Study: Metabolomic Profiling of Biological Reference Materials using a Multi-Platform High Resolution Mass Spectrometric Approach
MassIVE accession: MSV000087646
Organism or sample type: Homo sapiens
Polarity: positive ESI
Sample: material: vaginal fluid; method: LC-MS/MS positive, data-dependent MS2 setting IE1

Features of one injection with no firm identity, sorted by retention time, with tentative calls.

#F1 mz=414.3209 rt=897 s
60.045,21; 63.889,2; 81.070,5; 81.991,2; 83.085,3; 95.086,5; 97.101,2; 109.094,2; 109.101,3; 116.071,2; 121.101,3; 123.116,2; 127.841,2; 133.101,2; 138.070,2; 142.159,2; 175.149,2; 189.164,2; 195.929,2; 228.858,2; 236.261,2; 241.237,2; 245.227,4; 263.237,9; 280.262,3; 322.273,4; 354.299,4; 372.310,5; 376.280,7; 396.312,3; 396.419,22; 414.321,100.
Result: Best ion formula, uncertain: C23H44NO5+. Estimated probability 0.83.
Annotated peaks: 414.321 C23H44NO5+ precursor | 396.312 C23H42NO4+ (H2O lost) | 372.310 C21H42NO4+ (C2H2O lost) | 354.299 C21H40NO3+ (C2H4O2 lost) | 263.237 C18H31O+ | 189.164 C14H21+ | 175.149 C13H19+ | 142.159 C9H20N+ | 133.101 C10H13+ | 121.101 C9H13+ | 116.071 C5H10NO2+ | 109.101 C8H13+ | 97.101 C7H13+ | 95.086 C7H11+ | 83.085 C6H11+ | 81.070 C6H9+ | 60.045 C2H6NO+

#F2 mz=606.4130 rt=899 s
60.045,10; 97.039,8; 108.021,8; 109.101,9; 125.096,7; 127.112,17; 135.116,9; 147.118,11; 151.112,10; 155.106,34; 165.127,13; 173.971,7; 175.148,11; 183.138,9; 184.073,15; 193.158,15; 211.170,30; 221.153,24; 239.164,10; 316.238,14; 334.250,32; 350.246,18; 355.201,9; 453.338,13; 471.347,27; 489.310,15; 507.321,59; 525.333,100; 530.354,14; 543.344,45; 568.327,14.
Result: Best ion formula, uncertain: C31H61NO8P+. Estimated probability 0.58.
Annotated peaks: 543.344 C29H52O7P+ (C2H9NO lost) | 525.333 C29H50O6P+ (C2H11NO2 lost) | 507.321 C29H48O5P+ (C2H13NO3 lost) | 471.347 C30H47O4+ | 453.338 C26H48NO3P+• | 350.246 C17H37NO4P+ | 334.250 C17H37NO3P+ | 239.164 C14H23O3+ | 221.153 C14H21O2+ | 211.170 C13H23O2+ | 193.158 C13H21O+ | 184.073 C5H15NO4P+ | 183.138 C11H19O2+ | 175.148 C13H19+ | 165.127 C11H17O+ | 155.106 C9H15O2+ | 151.112 C10H15O+ | 147.118 C11H15+ | 135.116 C10H15+ | 127.112 C8H15O+ | 125.096 C8H13O+ | 109.101 C8H13+ | 60.045 C2H6NO+

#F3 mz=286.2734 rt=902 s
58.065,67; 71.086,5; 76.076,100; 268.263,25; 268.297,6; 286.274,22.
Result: Tentatively N-(2-hydroxypropyl)tetradecanamide, CCCCCCCCCCCCCC(=O)NCC(C)O or a related isomer (C17H35NO2, [M+H]+). Likely class: Fatty Acyls. Estimated probability 0.58.
Ranked candidates for C17H35NO2 [M+H]+: 0.58 N-(2-hydroxypropyl)tetradecanamide, CCCCCCCCCCCCCC(=O)NCC(C)O | 0.42 none of these
Annotated peaks: 286.274 C17H36NO2+ precursor | 268.263 C17H34NO+ (H2O lost) | 76.076 C3H10NO+ | 71.086 C5H11+ | 58.065 C3H8N+

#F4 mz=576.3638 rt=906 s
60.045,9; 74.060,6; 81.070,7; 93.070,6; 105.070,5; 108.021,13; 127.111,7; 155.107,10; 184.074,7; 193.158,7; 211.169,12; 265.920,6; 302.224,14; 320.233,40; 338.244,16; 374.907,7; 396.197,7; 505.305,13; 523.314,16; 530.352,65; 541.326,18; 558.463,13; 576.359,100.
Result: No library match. Formula: undetermined. Losses from the precursor: H2O + NH3 to 541.326. Low-mass fragments fit 155.107 C9H15O2+, 127.111 C8H15O+, 105.070 C8H9+, 93.070 C7H9+, 81.070 C6H9+, 74.060 C3H8NO+, 60.045 C2H6NO+.

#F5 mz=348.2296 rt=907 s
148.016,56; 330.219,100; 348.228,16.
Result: Best ion formula, uncertain: C17H35NO4P+. Estimated probability 0.51.
Ranked candidates for C17H34NO4P [M+H]+: 0.21 CC(C)CC(N)C(=O)CCC(O)CP(=O)(O)CC1CCCCC1 | 0.08 CCC(C)C(N)C(=O)CCC(O)CP(=O)(O)CC1CCCCC1 | 0.71 none of these
Annotated peaks: 348.228 C17H35NO4P+ precursor | 330.219 C17H33NO3P+ (H2O lost) | 148.016 C4H7NO3P+

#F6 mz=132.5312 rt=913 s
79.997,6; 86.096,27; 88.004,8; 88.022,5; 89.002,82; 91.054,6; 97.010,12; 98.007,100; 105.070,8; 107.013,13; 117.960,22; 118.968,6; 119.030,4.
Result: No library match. Formula: undetermined.

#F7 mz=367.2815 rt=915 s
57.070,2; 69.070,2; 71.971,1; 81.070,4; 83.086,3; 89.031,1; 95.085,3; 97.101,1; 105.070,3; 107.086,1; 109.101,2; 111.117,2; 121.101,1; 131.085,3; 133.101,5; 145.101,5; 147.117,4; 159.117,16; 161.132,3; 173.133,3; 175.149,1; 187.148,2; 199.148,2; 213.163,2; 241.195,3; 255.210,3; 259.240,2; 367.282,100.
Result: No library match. Tentative formulas, best first: C20H40NaO4+ (96% of fragment height). Low-mass fragments fit 161.132 C12H17+, 159.117 C12H15+, 147.117 C11H15+, 145.101 C11H13+, 133.101 C10H13+, 131.085 C10H11+, 121.101 C9H13+, 111.117 C8H15+, 109.101 C8H13+, 107.086 C8H11+, 105.070 C8H9+, 97.101 C7H13+, 95.085 C7H11+, 83.086 C6H11+, 81.070 C6H9+, 69.070 C5H9+, 57.070 C4H9+.

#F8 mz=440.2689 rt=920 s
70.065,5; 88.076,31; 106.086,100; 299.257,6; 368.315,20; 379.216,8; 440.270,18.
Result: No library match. Formula: undetermined. Low-mass fragments fit 106.086 C4H12NO2+, 88.076 C4H10NO+, 70.065 C4H8N+.

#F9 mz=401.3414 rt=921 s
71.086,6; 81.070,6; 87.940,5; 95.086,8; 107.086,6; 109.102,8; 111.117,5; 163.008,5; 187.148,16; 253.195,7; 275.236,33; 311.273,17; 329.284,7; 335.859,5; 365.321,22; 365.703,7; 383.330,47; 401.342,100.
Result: Tentatively Colestolone, CC(C)CCCC(C)C1CC(=O)C2=C3CCC4CC(O)CCC4(C)C3CCC21C or a related isomer (C27H44O2, [M+H]+). Likely class: Steroids and steroid derivatives. Estimated probability 0.69.
Ranked candidates for C27H44O2 [M+H]+: 0.48 Colestolone, CC(C)CCCC(C)C1CC(=O)C2=C3CCC4CC(O)CCC4(C)C3CCC21C | 0.07 CC(C)CCCC(C)C1CC(=O)C2=C3CCC4CCCC(O)C4(C)C3CCC21C | 0.06 CC(C)CCCC(C)C1CCC2C3=CCC4CC(O)CCC4(C)C34OC4CC21C | 0.05 22-Hydroxyvitamin D3, C=C1CCC(O)CC1=CC=C1CCCC2(C)C1CCC2C(C)C(O)CCC(C)C | 0.05 Cholesta-5,7-diene-1,3-diol, CC(C)CCCC(C)C1CCC2C3=CC=C4CC(O)CC(O)C4(C)C3CCC21C | 0.29 none of these
Annotated peaks: 401.342 C27H45O2+ precursor | 383.330 C27H43O+ (H2O lost) | 365.321 C27H41+ (2 H2O lost) | 329.284 C23H37O+ (C4H8O lost) | 311.273 C23H35+ (C4H10O2 lost) | 187.148 C14H19+ | 111.117 C8H15+ | 109.102 C8H13+ | 107.086 C8H11+ | 95.086 C7H11+ | 81.070 C6H9+ | 71.086 C5H11+

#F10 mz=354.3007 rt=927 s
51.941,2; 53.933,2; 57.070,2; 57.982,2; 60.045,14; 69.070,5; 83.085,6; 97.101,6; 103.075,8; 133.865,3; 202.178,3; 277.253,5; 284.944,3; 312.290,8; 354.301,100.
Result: Best ion formula, uncertain: C21H40NO3+. Estimated probability 0.61.
Annotated peaks: 354.301 C21H40NO3+ precursor | 312.290 C19H38NO2+ (C2H2O lost) | 277.253 C19H33O+ (C2H7NO2 lost) | 103.075 C5H11O2+ | 97.101 C7H13+ | 83.085 C6H11+ | 69.070 C5H9+ | 60.045 C2H6NO+ | 57.070 C4H9+

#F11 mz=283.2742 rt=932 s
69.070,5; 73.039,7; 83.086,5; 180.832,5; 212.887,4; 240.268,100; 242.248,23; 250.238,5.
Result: C17H35N2O+; most likely C17H34N2O as [M+H]+. No structure assigned. Estimated probability 0.81.
Ranked candidates for C17H34N2O [M+H]+: 0.35 [(Z)-hexadec-7-enyl]urea, CCCCCCCCC=CCCCCCCNC(N)=O | 0.05 CCCC(C)C1NC(=O)NC(C)C(C(C)C)C1C(C)C | 0.05 n-cyclohexyl-n'-decylurea, CCCCCCCCCCNC(=O)NC1CCCCC1 | 0.55 none of these
Annotated peaks: 242.248 C15H32NO+ (C2H3N lost) | 240.268 C16H34N+ (HNCO lost) | 83.086 C6H11+ | 73.039 C2H5N2O+ | 69.070 C5H9+

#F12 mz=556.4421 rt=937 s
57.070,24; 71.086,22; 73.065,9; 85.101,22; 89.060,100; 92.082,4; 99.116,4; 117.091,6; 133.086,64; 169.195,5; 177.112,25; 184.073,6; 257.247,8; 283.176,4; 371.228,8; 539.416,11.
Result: Likely Octaethylene glycol monododecyl ether, CCCCCCCCCCCCOCCOCCOCCOCCOCCOCCOCCOCCO or a close isomer (C28H58O9, [M+NH4]+). Likely class: Organooxygen compounds. Estimated probability 0.73.
Ranked candidates for C28H58O9 [M+NH4]+: 0.73 Octaethylene glycol monododecyl ether, CCCCCCCCCCCCOCCOCCOCCOCCOCCOCCOCCOCCO | 0.27 none of these
Annotated peaks: 539.416 C28H59O9+ (NH3 lost) | 371.228 C16H35O9+ | 283.176 C12H27O7+ | 257.247 C16H33O2+ | 177.112 C8H17O4+ | 169.195 C12H25+ | 133.086 C6H13O3+ | 117.091 C6H13O2+ | 99.116 C7H15+ | 89.060 C4H9O2+ | 85.101 C6H13+ | 73.065 C4H9O+ | 71.086 C5H11+ | 57.070 C4H9+

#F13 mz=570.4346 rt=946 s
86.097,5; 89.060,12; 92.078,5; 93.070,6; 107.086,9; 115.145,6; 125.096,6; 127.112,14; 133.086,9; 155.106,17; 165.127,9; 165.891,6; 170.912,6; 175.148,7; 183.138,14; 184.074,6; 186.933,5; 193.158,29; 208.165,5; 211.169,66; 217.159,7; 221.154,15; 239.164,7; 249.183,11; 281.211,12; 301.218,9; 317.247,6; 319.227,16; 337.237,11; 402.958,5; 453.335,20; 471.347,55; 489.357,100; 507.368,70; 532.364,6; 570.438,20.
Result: C32H60NO7+; most likely C32H56O7 as [M+NH4]+. No structure assigned. Estimated probability 0.76.
Annotated peaks: 570.438 C32H60NO7+ precursor | 507.368 C30H51O6+ (C2H9NO lost) | 489.357 C30H49O5+ (C2H11NO2 lost) | 471.347 C30H47O4+ (C2H13NO3 lost) | 453.335 C30H45O3+ | 337.237 C20H33O4+ | 281.211 C17H29O3+ | 239.164 C14H23O3+ | 221.154 C14H21O2+ | 217.159 C15H21O+ | 211.169 C13H23O2+ | 193.158 C13H21O+ | 183.138 C11H19O2+ | 175.148 C13H19+ | 165.127 C11H17O+ | 155.106 C9H15O2+ | 127.112 C8H15O+ | 125.096 C8H13O+ | 107.086 C8H11+ | 93.070 C7H9+

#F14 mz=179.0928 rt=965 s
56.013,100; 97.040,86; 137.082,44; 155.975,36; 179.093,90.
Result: Best ion formula, uncertain: C8H11N4O+. Estimated probability 0.53.
Annotated peaks: 179.093 C8H11N4O+ precursor | 137.082 C6H9N4+ (C2H2O lost) | 97.040 C4H5N2O+ (C4H6N2 lost) | 56.013 C2H2NO+

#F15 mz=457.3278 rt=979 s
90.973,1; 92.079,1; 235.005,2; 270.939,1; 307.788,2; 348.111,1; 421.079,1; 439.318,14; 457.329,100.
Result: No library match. Tentative formulas, best first: C24H45N2O6+ (31% of fragment height). Losses from the precursor: H2O to 439.318.

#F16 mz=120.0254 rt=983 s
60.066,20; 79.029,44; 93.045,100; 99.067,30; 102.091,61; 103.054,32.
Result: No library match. Formula: undetermined.
